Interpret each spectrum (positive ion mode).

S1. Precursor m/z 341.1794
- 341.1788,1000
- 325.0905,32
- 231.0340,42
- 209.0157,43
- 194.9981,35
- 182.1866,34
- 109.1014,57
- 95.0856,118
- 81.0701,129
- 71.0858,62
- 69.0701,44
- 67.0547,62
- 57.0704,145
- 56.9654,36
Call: Small ions: 109.1014 C8H13+, 95.0856 C7H11+, 81.0701 C6H9+, 71.0858 C5H11+, 69.0701 C5H9+, 67.0547 C5H7+, 57.0704 C4H9+. Formula candidates: C14H29O9+ 0.08. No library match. Observed at 446 s.

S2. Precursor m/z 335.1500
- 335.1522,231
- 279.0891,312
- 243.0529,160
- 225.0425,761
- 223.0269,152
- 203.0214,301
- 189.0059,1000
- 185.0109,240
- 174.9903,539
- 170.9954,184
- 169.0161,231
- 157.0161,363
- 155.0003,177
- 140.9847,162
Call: Probably not a sample metabolite as such: nickel adduct ion, NiC16H27N3O+. Confidence 0.84. Observed at 447 s.

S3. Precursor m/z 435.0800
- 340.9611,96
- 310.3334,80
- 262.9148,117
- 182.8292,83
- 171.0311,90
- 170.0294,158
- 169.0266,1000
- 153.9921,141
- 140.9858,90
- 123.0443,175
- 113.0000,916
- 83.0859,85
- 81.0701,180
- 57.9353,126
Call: Small ions: 123.0443 C7H7O2+, 83.0859 C6H11+, 81.0701 C6H9+. Formula candidates: C16H20ClN2O10+ 0.24. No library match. Observed at 447 s.

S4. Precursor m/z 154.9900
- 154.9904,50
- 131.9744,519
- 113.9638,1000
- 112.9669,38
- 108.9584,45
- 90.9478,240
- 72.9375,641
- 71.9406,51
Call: Likely inorganic or metal-containing ion. Confidence 0.80. Observed at 447 s.

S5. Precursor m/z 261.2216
- 261.2220,1000 [C18H29O+ precursor]
- 243.2113,857 [C18H27+ (H2O lost)]
- 173.1330,252 [C13H17+ (C5H12O lost)]
- 163.1486,199 [C12H19+ (C6H10O lost)]
- 149.1329,187 [C11H17+]
- 145.1012,199 [C11H13+]
- 135.1169,366 [C10H15+]
- 131.0858,250 [C10H11+]
- 121.1014,371 [C9H13+]
- 119.0859,194 [C9H11+]
- 107.0856,231 [C8H11+]
- 95.0859,275 [C7H11+]
- 93.0703,261 [C7H9+]
- 81.0702,324 [C6H9+]
Call: Tentatively the lipid FA 18:3 (C18H30O2, [M+H-H2O]+). Confidence 0.54. Observed at 448 s.

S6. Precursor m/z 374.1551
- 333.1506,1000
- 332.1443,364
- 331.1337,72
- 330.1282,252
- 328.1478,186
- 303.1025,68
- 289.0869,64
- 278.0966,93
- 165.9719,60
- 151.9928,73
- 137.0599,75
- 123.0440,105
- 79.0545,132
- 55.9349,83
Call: Losses from the precursor: C2H2O to 332.1443. Small ions: 123.0440 C7H7O2+, 79.0545 C6H7+. Formula: undetermined. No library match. Observed at 448 s.

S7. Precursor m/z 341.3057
- 341.3056,1000 [C21H41O3+ precursor]
- 113.9637,140
- 109.1013,46 [C8H13+]
- 97.1012,79 [C7H13+]
- 95.0856,162 [C7H11+]
- 85.1012,174 [C6H13+]
- 83.0856,114 [C6H11+]
- 81.0701,141 [C6H9+]
- 72.9375,41
- 71.0860,269 [C5H11+]
- 69.0702,96 [C5H9+]
- 67.0546,108 [C5H7+]
- 57.0704,363 [C4H9+]
- 57.0339,77 [C3H5O+]
Call: Probably MG 18:0, C21H42O4, as [M+H-H2O]+. Confidence 0.80. Observed at 449 s.

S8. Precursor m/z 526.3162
- 354.3024,87
- 341.3051,1000 [C21H41O3+]
- 327.2028,83
- 184.0740,516 [C5H15NO4P+]
- 155.0109,378 [C3H8O5P+]
- 133.0860,400 [C6H13O3+]
- 106.0499,424 [C3H8NO3+]
- 104.1070,477 [C5H14NO+]
- 89.0597,633 [C4H9O2+]
- 88.0394,749 [C3H6NO2+]
- 86.0967,94 [C5H12N+]
- 85.1015,94 [C6H13+]
- 71.0858,167 [C5H11+]
- 57.0704,182 [C4H9+]
Call: Tentatively the lipid LPS 18:0 (C24H48NO9P, [M+H]+). Confidence 0.90. Observed at 449 s.

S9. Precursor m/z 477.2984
- 477.2987,367 [C24H46O7P+ precursor]
- 341.3054,523 [C21H41O3+]
- 211.0366,77 [C6H12O6P+]
- 193.0267,221 [C6H10O5P+]
- 155.0104,1000 [C3H8O5P+]
- 137.0000,786 [C3H6O4P+]
- 98.9843,296 [H4O4P+]
- 95.0855,71 [C7H11+]
- 85.1014,91 [C6H13+]
- 83.0859,52 [C6H11+]
- 81.0701,85 [C6H9+]
- 71.0860,186 [C5H11+]
- 57.0704,273 [C4H9+]
- 57.0339,243 [C3H5O+]
Call: Tentative composition C24H46O7P+. Another ion of the same compound would help confirm this. Confidence 0.61. Observed at 449 s.

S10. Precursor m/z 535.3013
- 535.3047,458 [C24H49NaO9P+ precursor]
- 532.8743,85
- 517.2849,96
- 467.8347,71
- 447.3424,83
- 394.4673,81
- 341.3020,497
- 198.1637,67
- 195.0029,1000 [C3H9NaO6P+]
- 176.9924,542 [C3H7NaO5P+]
- 104.1075,71
- 71.0859,70 [C5H11+]
- 57.0703,80 [C4H9+]
- 53.9440,60
Call: Probably LPG 18:0, C24H49O9P, as [M+Na]+. Another ion of the same compound would help confirm this. Confidence 0.73. Observed at 449 s.

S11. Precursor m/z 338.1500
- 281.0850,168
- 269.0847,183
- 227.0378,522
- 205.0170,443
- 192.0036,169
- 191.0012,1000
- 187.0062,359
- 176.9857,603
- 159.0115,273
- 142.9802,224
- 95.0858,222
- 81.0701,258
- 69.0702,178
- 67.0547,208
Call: Small ions: 95.0858 C7H11+, 81.0701 C6H9+, 69.0702 C5H9+, 67.0547 C5H7+. Formula: undetermined. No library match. Observed at 449 s.

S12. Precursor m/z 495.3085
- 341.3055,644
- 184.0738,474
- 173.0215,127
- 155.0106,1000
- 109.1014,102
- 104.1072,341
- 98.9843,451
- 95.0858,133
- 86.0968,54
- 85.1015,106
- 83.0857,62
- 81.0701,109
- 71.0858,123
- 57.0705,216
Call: Small ions: 109.1014 C8H13+, 104.1072 C5H14NO+, 95.0858 C7H11+, 86.0968 C5H12N+, 85.1015 C6H13+, 83.0857 C6H11+, 81.0701 C6H9+, 71.0858 C5H11+, 57.0705 C4H9+. Commonly read as 104.1072 (choline), though other structures fit. Formula: undetermined. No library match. Observed at 452 s.

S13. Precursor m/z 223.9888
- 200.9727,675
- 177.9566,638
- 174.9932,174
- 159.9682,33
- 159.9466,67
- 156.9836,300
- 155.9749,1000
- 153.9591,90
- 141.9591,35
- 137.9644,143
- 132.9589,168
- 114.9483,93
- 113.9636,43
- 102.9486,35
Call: Likely inorganic or metal-containing ion. Confidence 0.80. Observed at 452 s.

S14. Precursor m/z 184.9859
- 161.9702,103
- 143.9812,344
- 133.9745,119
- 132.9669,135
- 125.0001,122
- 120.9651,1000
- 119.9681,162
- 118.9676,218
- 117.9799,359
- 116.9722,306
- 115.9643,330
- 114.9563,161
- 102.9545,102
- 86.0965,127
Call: Likely inorganic or metal-containing ion. Confidence 0.80. Observed at 453 s.

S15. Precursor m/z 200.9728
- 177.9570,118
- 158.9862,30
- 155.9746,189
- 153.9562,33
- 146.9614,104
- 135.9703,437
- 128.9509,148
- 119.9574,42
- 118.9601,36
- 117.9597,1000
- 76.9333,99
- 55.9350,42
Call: Likely inorganic or metal-containing ion. Confidence 0.80. Observed at 454 s.

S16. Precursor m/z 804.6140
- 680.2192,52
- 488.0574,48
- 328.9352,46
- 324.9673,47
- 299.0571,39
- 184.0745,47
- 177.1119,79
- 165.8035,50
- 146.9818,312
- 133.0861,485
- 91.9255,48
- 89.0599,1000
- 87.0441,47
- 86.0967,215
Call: Small ions: 133.0861 C6H13O3+, 89.0599 C4H9O2+, 86.0967 C5H12N+. Commonly read as 133.0861 (polyethylene glycol unit), 89.0599 (polyethylene glycol unit), though other structures fit. Formula: undetermined. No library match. Observed at 454 s.

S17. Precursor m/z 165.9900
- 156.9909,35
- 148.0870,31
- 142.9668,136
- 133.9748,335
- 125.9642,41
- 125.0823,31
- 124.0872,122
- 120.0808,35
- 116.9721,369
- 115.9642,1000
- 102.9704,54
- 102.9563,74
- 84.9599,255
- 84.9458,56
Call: Likely inorganic or metal-containing ion. Confidence 0.80. Observed at 455 s.

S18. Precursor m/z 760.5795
- 184.0738,195 [C9H12O4+•]
- 177.1134,165
- 133.0861,584 [C6H13O3+]
- 89.0598,1000 [C4H9O2+]
- 87.0442,128 [C4H7O2+]
Call: [M+NH4]+ of C38H78O13; a weak lead is CCCCCCCCCCCCCCOCCOCCOCCOCCOCCOCCOCCOCCOCCOCCOCCOCCO or something close to it. Likely class: Organooxygen compounds. Confidence 0.65. Observed at 456 s.
Candidates for C38H78O13 [M+NH4]+, with the chance of each: CCCCCCCCCCCCCCOCCOCCOCCOCCOCCOCCOCCOCCOCCOCCOCCOCCO (0.65); not listed (0.35)

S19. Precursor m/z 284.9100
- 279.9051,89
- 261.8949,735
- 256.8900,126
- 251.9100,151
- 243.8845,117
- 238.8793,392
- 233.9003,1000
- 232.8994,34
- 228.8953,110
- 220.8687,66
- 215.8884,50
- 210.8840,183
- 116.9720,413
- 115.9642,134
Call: Likely inorganic or metal-containing ion. Confidence 0.80. Observed at 457 s.

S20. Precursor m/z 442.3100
- 442.3087,221 [C23H44N3O3S+ precursor]
- 417.2283,43
- 206.1303,40
- 205.1231,166 [C13H17O2+]
- 203.1066,66 [C13H15O2+]
- 191.1068,519 [C12H15O2+]
- 189.0913,272 [C12H13O2+]
- 177.0915,143 [C11H13O2+]
- 151.0756,1000 [C9H11O2+]
- 150.0680,55
- 121.1016,67 [C9H13+]
- 109.1016,40
- 95.0857,170 [C7H11+]
- 81.0698,80 [C6H9+]
Call: Tentative composition C23H44N3O3S+. Another ion of the same compound would help confirm this. Confidence 0.75. Observed at 457 s.

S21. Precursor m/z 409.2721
- 169.0263,1000 [C4H10O5P+]
- 112.9999,734 [CH6O4P+]
- 111.1170,53 [C8H15+]
- 109.1014,33
- 97.1013,119 [C7H13+]
- 95.0856,53 [C7H11+]
- 85.1014,46 [C6H13+]
- 83.0857,103 [C6H11+]
- 81.0701,44 [C6H9+]
- 71.0859,62 [C5H11+]
- 69.0703,91 [C5H9+]
- 57.0704,84 [C4H9+]
- 57.0340,87 [C3H5O+]
- 55.0548,39
Call: Ion C20H42O6P+, likely [M+H]+ of C20H41O6P; structure open. Confidence 0.90. Observed at 457 s.
Candidates for C20H41O6P [M+H]+, with the chance of each: CCCCCCCCCCCCCCCC1OCC(COP(=O)(O)OC)O1 (in silico) (0.19); not listed (0.81)

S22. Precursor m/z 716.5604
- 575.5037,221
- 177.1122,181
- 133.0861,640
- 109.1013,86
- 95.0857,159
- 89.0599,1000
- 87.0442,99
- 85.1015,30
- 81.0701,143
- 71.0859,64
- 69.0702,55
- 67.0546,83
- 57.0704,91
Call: Small ions: 133.0861 C6H13O3+, 109.1013 C8H13+, 95.0857 C7H11+, 89.0599 C4H9O2+, 87.0442 C4H7O2+, 81.0701 C6H9+, 71.0859 C5H11+, 69.0702 C5H9+, 67.0546 C5H7+, 57.0704 C4H9+. Commonly read as 133.0861 (polyethylene glycol unit), 89.0599 (polyethylene glycol unit), though other structures fit. Formula: undetermined. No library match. Observed at 457 s.

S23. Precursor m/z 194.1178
- 194.1177,1000 [C11H16NO2+ precursor]
- 148.9773,69
- 135.0442,633 [C8H7O2+ (C3H9N lost)]
- 131.0001,19
- 130.9774,80
- 130.9666,28
- 129.9790,71
- 112.9668,171
- 111.9684,152
- 107.0493,33 [C7H7O+ (C4H9NO lost)]
- 71.9404,39
- 58.0656,210 [C3H8N+]
Call: Ion C11H16NO2+, likely [M]+ of C11H16NO2; structure open. Confidence 0.74. Observed at 458 s.
Candidates for C11H16NO2 [M]+, with the chance of each: (4-carboxyphenyl)methyl-trimethylazanium, C[N+](C)(C)Cc1ccc(C(=O)O)cc1 (0.51); not listed (0.49)

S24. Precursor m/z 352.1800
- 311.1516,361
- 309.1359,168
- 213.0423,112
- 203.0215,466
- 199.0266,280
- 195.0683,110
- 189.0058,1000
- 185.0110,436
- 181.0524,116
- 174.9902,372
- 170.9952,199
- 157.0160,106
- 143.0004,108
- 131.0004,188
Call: Likely metal adduct ion. Confidence 0.76. Observed at 459 s.

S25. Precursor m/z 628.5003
- 415.2533,81 [C18H39O10+]
- 221.1395,38
- 177.1126,176 [C8H17O4+]
- 133.0862,617 [C6H13O3+]
- 89.0599,1000 [C4H9O2+]
- 87.0443,64 [C4H7O2+]
Call: [M+NH4]+ of C32H66O10; a weak lead is CCCCCCCCCCCCCCOCCOCCOCCOCCOCCOCCOCCOCCOCCO or something close to it. Likely class: Organooxygen compounds. Confidence 0.66. Observed at 459 s.
Candidates for C32H66O10 [M+NH4]+, with the chance of each: CCCCCCCCCCCCCCOCCOCCOCCOCCOCCOCCOCCOCCOCCO (0.66); not listed (0.34)

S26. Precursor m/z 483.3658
- 483.3665,1000 [C26H52NaO6+ precursor]
- 364.8882,30
- 341.3046,33 [C21H41O3+]
- 287.1736,25
- 133.0859,52
- 115.0367,346 [C3H8NaO3+]
- 90.0556,22
- 89.0600,105
Call: Ion C26H52NaO6+, likely [M+Na]+ of C26H52O6; structure open. A better scan would help confirm this. Confidence 0.81. Observed at 461 s.

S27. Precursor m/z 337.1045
- 337.1049,1000 [C18H18NaO5+ precursor]
- 317.6587,58
- 314.3357,57
- 308.9009,234
- 218.8687,222
- 191.0002,56
- 147.1173,67 [C11H15+]
- 140.0478,62 [C7H8O3+•]
- 111.9523,56
- 109.1016,110 [C8H13+]
- 95.0859,262 [C7H11+]
- 81.0702,135 [C6H9+]
- 69.0704,87 [C5H9+]
- 67.0549,96 [C5H7+]
Call: Ion C18H18NaO5+, likely [M+Na]+ of C18H18O5; structure open. Confidence 0.78. Observed at 462 s.

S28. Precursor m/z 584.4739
- 371.2267,155 [C16H35O9+]
- 177.1122,220 [C8H17O4+]
- 133.0861,685 [C6H13O3+]
- 89.0599,1000 [C4H9O2+]
Call: [M+NH4]+ of C30H62O9; a weak lead is CCCCCCCCCCCCCCOCCOCCOCCOCCOCCOCCOCCOCCO or something close to it. Confidence 0.60. Observed at 463 s.
Candidates for C30H62O9 [M+NH4]+, with the chance of each: CCCCCCCCCCCCCCOCCOCCOCCOCCOCCOCCOCCOCCO (0.60); not listed (0.40)

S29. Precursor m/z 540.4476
- 327.2016,259 [C14H31O8+]
- 239.1501,31
- 177.1124,141
- 133.0862,701
- 89.0599,1000
- 87.0442,35
Call: [M+NH4]+ of C28H58O8; a weak lead is CCCCCCCCCCCCCCOCCOCCOCCOCCOCCOCCOCCO or something close to it. Likely class: Organooxygen compounds. Confidence 0.61. Observed at 464 s.
Candidates for C28H58O8 [M+NH4]+, with the chance of each: CCCCCCCCCCCCCCOCCOCCOCCOCCOCCOCCOCCO (0.61); not listed (0.39)

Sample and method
Source: Mus musculus
Acquired on: Q Exactive
Run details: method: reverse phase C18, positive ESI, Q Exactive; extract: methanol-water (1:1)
Title: ABX 3D Mouse Plates 1-16
Accession: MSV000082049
